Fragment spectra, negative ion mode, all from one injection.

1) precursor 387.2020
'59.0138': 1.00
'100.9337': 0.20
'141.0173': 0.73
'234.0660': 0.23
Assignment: Composition C19H31O8-; not identified further. This scan alone may not settle the call. The spectrum may be mixed. Elutes at 1002 s. Energy setting: 30.

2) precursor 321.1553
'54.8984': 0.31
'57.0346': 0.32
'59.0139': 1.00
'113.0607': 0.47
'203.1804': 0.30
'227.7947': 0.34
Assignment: Best ion formula, uncertain: C14H25O8-. This scan alone may not settle the call. Estimated probability 0.90. Elutes at 1003 s. Energy setting: 30.
Peak formulas, by exact mass: 57.0346 = C3H5O-; 59.0139 = C2H3O2-; 113.0607 = C6H9O2-

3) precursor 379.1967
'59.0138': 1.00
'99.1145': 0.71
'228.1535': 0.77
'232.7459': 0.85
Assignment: Best ion formula, uncertain: C17H31O9-. This scan alone may not settle the call. Elutes at 1003 s. Energy setting: 30.

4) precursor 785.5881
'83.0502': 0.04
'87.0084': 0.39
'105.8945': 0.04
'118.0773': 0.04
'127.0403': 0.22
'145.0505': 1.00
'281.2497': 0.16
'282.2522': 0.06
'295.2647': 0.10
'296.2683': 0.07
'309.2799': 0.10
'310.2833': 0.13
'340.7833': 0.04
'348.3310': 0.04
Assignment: Best ion formula, uncertain: C44H83NO8P-. Class: Glycerophospholipids. The selected precursor is its M+1 isotope peak. Estimated probability 0.81. Elutes at 1002 s. Energy setting: 30.

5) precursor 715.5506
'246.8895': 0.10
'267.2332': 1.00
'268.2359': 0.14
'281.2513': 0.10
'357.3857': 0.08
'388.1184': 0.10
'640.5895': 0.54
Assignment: Best ion formula, uncertain: C44H75O7-. This scan alone may not settle the call. Estimated probability 0.72. Elutes at 1003 s. Energy setting: 30.
Peak formulas, by exact mass: 267.2332 = C17H31O2-

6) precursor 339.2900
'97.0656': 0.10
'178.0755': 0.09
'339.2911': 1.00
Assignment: Best ion formula, uncertain: C21H39O3-. This scan alone may not settle the call. Estimated probability 0.84. The spectrum may be mixed. Elutes at 1002 s. Energy setting: 30.
Peak formulas, by exact mass: 97.0656 = C6H9O-; 339.2911 = C21H39O3- (precursor)

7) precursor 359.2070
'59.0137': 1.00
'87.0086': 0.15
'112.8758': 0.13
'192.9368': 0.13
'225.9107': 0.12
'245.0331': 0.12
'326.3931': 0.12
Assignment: Best ion formula, uncertain: C18H31O7-. Estimated probability 0.87. The spectrum may be mixed. Elutes at 1003 s. Energy setting: 30.
Peak formulas, by exact mass: 59.0137 = C2H3O2-; 87.0086 = C3H3O3-

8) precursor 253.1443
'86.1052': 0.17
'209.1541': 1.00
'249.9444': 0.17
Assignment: Likely formula C14H22O4 ([M-H]-, ion C14H21O4-). Estimated probability 0.77. The spectrum may be mixed. Elutes at 1003 s. Energy setting: 30.
Peak formulas, by exact mass: 209.1541 = C13H21O2- (loss of CO2)
Possible structures for C14H22O4 [M-H]- (probability): C=C1C(=O)OC(CCCCCCCC)C1C(=O)O 26%; 4-methyl-2-octyl-5-oxo-2H-furan-3-carboxylic acid, CCCCCCCCC1OC(=O)C(C)=C1C(=O)O 3%; other 71%

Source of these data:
Species: Caenorhabditis elegans
Instrument: Thermo Orbitrap ID-X Tribrid
Study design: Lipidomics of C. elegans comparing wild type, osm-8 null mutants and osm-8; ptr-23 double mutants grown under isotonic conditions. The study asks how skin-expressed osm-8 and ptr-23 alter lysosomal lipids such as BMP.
Time: day 1 adult
Method: negative mode lipidomics, C18
Medium: NGM plates with OP50, 51 mM NaCl
Material: whole worms (day 1 adults)
Genotype: osm-8(dr170) mutant
Data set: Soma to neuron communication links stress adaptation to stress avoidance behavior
